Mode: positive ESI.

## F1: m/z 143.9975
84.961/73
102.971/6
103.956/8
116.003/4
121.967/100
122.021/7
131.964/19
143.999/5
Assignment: Likely inorganic or metal-containing ion. RT 13.6 min.

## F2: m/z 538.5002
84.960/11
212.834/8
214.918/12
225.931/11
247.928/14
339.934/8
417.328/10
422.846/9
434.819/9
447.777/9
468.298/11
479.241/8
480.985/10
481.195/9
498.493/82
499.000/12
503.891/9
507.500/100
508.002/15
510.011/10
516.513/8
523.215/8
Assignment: Likely inorganic or metal-containing ion. RT 13.6 min.

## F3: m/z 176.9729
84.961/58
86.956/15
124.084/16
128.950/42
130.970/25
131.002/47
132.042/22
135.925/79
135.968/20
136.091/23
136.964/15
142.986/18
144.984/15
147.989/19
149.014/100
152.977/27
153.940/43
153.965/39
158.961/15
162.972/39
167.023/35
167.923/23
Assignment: Likely inorganic or metal-containing ion. RT 13.6 min.

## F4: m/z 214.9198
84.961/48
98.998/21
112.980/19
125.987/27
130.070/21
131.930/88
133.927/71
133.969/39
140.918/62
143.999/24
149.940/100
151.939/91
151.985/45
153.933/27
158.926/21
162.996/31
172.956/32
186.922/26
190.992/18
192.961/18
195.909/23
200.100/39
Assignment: Likely inorganic or metal-containing ion. RT 13.6 min.

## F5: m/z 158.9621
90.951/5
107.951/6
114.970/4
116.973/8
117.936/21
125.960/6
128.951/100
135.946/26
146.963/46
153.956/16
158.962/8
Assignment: Likely inorganic or metal-containing ion. RT 13.6 min.

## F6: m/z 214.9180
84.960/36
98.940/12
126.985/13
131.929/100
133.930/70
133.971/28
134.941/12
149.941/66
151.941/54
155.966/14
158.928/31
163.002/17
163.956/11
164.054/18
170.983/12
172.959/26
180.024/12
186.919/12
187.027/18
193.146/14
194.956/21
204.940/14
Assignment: Likely inorganic or metal-containing ion. RT 13.6 min.

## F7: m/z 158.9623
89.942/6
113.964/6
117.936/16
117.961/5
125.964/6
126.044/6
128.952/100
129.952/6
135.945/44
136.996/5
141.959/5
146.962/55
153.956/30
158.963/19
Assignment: Likely inorganic or metal-containing ion. RT 13.6 min.

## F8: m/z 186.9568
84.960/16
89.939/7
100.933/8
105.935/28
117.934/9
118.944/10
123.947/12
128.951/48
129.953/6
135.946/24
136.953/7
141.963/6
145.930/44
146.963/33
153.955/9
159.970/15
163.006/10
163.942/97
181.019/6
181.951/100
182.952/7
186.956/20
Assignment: Likely inorganic or metal-containing ion. RT 13.6 min.

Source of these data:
Instrument: maXis 4G
Run type: blank
Project: Nobel twin study blood plasma
MassIVE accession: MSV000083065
